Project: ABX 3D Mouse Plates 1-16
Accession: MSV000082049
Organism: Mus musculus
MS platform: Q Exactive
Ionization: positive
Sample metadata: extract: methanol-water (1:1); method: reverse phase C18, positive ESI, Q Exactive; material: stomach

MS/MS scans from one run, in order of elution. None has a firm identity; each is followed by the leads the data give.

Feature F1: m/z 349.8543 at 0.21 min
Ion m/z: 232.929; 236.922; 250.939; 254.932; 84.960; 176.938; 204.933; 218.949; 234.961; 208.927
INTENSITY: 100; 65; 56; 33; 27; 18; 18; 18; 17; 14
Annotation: Likely inorganic or metal-containing ion. Estimated probability 0.65.

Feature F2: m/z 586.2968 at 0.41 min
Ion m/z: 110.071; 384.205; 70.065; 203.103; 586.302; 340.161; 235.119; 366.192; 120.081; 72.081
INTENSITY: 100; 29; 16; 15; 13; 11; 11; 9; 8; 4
label: C5H8N3+; -; C4H8N+; C8H15N2O4+; C26H41N7NaO7+ (precursor); C14H22N5O5+; C11H15N4O2+; -; C8H10N+; -
Annotation: Tentative composition C26H41N7NaO7+. This ion alone may not settle the call. Estimated probability 0.62.

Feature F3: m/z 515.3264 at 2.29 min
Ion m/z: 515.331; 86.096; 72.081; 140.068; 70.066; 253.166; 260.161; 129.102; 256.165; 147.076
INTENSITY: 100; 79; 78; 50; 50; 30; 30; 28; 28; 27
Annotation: Tentative composition C24H44N5O7+. The selected precursor is its M+1 isotope peak. Estimated probability 0.74.

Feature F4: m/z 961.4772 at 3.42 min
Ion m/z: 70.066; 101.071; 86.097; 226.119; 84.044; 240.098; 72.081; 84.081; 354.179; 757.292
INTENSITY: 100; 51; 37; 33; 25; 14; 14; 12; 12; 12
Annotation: Small ions: 101.071 C4H9N2O+, 86.097 C5H12N+, 84.081 C5H10N+, 84.044 C4H6NO+, 72.081 C4H10N+, 70.066 C4H8N+. No confident formula. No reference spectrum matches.

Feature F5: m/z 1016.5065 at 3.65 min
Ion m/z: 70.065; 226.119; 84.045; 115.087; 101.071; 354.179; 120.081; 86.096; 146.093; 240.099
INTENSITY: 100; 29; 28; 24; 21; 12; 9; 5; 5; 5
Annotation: Small ions: 146.093 C5H12N3O2+, 120.081 C8H10N+, 115.087 C5H11N2O+, 101.071 C4H9N2O+, 86.096 C5H12N+, 84.045 C4H6NO+, 70.065 C4H8N+. No confident formula. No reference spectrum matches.

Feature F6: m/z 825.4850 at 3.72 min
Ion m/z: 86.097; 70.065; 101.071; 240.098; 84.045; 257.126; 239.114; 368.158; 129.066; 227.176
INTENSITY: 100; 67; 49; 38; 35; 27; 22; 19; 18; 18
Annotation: Small ions: 129.066 C5H9N2O2+, 101.071 C4H9N2O+, 86.097 C5H12N+, 84.045 C4H6NO+, 70.065 C4H8N+. No confident formula. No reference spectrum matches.

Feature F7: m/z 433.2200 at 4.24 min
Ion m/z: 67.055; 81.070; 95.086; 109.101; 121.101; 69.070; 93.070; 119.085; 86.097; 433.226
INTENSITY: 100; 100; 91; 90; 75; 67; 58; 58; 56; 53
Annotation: Small ions: 121.101 C9H13+, 119.085 C9H11+, 109.101 C8H13+, 95.086 C7H11+, 93.070 C7H9+, 86.097 C5H12N+, 81.070 C6H9+, 69.070 C5H9+, 67.055 C5H7+. No confident formula. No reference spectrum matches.

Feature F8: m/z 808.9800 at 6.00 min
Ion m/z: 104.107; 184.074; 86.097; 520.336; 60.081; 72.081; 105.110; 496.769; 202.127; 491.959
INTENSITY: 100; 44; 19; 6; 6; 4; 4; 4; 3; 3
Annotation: Small ions: 104.107 C5H14NO+, 86.097 C5H12N+, 60.081 C3H10N+. No confident formula. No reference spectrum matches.
